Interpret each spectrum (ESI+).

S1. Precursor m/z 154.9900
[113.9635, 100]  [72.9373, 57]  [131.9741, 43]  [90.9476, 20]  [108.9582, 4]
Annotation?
Reads as inorganic or metal-containing ion. Retention time: 329 s.

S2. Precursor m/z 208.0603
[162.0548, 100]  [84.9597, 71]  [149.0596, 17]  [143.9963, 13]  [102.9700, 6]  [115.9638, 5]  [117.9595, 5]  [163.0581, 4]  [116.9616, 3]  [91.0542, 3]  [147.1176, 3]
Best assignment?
C10H10NO4+; most likely C10H9NO4 as [M+H]+. No structure assigned. This scan alone may not settle the call. Retention time: 337 s.
Peak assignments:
162.0548 = C9H8NO2+ loss of CH2O2
149.0596 = C9H9O2+ loss of CHNO2
Ranked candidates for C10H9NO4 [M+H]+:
2-(6-hydroxy-2-oxo-1,3-dihydroindol-3-yl)acetic acid, O=C(O)CC1C(=O)Nc2cc(O)ccc21: 0.08
2-(7-hydroxy-2-oxo-1,3-dihydroindol-3-yl)acetic acid, O=C(O)CC1C(=O)Nc2c(O)cccc21: 0.05
2-(5-hydroxy-2-oxo-1,3-dihydroindol-3-yl)acetic acid, O=C(O)CC1C(=O)Nc2ccc(O)cc21 (in silico): 0.04
2-(5,6-dihydroxy-1H-indol-3-yl)acetic acid, O=C(O)Cc1c[nH]c2cc(O)c(O)cc12: 0.03
other: 0.80

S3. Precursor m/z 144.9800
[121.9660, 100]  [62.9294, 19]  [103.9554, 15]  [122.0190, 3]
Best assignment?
Reads as inorganic or metal-containing ion. This scan alone may not settle the call. Retention time: 331 s.

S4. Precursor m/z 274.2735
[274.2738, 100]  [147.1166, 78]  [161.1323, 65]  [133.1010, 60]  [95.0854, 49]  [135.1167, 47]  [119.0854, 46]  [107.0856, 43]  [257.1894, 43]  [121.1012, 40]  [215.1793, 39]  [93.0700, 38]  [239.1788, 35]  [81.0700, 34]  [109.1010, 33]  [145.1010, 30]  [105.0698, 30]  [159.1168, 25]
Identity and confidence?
Best ion formula, uncertain: C16H36NO2+. Retention time: 344 s.

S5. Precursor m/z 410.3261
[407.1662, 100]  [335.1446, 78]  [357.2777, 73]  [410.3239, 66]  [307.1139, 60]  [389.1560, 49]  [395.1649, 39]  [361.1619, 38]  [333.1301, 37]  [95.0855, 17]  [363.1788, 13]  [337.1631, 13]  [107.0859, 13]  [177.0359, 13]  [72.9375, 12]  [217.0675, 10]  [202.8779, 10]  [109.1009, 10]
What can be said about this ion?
Best ion formula, uncertain: C24H44NO4+. Some main peaks are unassigned, so the spectrum may be mixed. Retention time: 345 s.

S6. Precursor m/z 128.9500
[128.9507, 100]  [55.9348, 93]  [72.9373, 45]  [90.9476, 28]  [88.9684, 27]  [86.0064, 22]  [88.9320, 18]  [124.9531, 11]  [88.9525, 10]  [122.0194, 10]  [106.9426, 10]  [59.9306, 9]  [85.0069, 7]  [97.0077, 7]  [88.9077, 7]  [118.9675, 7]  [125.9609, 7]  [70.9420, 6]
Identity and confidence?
Reads as inorganic or metal-containing ion. Retention time: 324 s.

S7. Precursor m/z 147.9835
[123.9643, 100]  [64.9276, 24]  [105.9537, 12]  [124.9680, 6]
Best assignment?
Reads as inorganic or metal-containing ion. Retention time: 349 s.

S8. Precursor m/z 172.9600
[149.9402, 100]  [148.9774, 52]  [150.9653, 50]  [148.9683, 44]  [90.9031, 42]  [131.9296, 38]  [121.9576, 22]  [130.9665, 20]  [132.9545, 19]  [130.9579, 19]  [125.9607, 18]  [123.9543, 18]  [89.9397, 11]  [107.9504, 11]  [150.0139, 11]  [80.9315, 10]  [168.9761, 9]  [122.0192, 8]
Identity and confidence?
Reads as inorganic or metal-containing ion. Retention time: 329 s.

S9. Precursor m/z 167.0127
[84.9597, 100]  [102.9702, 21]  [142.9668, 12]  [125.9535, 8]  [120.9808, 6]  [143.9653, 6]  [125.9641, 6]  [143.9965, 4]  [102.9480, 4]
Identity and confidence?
Reads as inorganic or metal-containing ion. Retention time: 329 s.

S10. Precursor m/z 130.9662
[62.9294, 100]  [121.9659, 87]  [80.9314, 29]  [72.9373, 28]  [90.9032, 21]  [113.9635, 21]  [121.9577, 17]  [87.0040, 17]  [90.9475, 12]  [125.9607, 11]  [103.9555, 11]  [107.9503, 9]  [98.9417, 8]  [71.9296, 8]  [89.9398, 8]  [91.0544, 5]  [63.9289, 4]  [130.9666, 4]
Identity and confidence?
Reads as inorganic or metal-containing ion. Retention time: 323 s.

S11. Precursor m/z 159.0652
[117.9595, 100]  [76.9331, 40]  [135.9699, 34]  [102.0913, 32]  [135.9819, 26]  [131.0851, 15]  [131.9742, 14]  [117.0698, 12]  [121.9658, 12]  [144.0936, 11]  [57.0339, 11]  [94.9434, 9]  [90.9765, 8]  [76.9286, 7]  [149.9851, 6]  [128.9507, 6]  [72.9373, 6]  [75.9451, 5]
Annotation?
Reads as inorganic or metal-containing ion. Retention time: 322 s.

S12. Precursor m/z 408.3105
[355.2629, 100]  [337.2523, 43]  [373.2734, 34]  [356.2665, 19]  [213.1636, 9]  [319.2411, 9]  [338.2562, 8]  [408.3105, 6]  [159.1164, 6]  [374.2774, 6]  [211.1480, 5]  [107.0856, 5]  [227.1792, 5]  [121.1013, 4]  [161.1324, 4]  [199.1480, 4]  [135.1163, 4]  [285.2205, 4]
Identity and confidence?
[M+NH4]+ of C24H38O4; a weak lead is 7alpha-hydroxy-3-oxo-5beta-cholan-24-oate, CC(CCC(=O)O)C1CCC2C3C(O)CC4CC(=O)CCC4(C)C3CCC12C or something close to it. Likely class: Steroids and steroid derivatives. Retention time: 348 s.
Peak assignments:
408.3105 = C24H42NO4+ (precursor)
373.2734 = C24H37O3+ loss of H2O + NH3
355.2629 = C24H35O2+ loss of 2 H2O + NH3
337.2523 = C24H33O+ loss of H9NO3
319.2411 = C24H31+ loss of H11NO4
213.1636 = C16H21+
211.1480 = C16H19+
199.1480 = C15H19+
161.1324 = C12H17+
159.1164 = C12H15+
121.1013 = C9H13+
107.0856 = C8H11+
Ranked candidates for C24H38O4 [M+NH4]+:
Apocholic acid, CC(CCC(=O)O)C1CCC2=C3CCC4CC(O)CCC4(C)C3CC(O)C21C: 0.30
7alpha-hydroxy-3-oxo-5beta-cholan-24-oate, CC(CCC(=O)O)C1CCC2C3C(O)CC4CC(=O)CCC4(C)C3CCC12C: 0.12
other: 0.58

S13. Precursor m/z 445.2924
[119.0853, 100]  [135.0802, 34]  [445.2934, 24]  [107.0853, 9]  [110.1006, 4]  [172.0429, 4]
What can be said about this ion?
Formula candidates: C25H42NaO5+ 0.27. By mass alone: 135.0802 C9H11O+, 119.0853 C9H11+, 107.0853 C8H11+. Retention time: 332 s.

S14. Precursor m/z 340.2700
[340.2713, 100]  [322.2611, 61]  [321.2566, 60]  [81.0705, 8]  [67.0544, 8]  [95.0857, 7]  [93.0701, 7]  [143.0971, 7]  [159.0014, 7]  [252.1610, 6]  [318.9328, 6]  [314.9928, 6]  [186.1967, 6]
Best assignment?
Best ion formula, uncertain: C24H35O+. What was isolated is the M+1 isotope of that ion. Retention time: 348 s.

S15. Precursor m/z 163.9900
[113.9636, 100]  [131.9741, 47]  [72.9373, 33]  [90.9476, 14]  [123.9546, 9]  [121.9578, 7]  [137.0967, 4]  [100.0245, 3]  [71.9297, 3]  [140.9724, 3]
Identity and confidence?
Reads as inorganic or metal-containing ion. Retention time: 331 s.

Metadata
Organism or sample type: Rattus
Acquired on: Q Exactive
Preparation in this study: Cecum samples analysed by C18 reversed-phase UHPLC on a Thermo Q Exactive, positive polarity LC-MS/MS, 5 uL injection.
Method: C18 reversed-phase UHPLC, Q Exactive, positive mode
Material: cecum
Title: SEED - Rat Cecum
MassIVE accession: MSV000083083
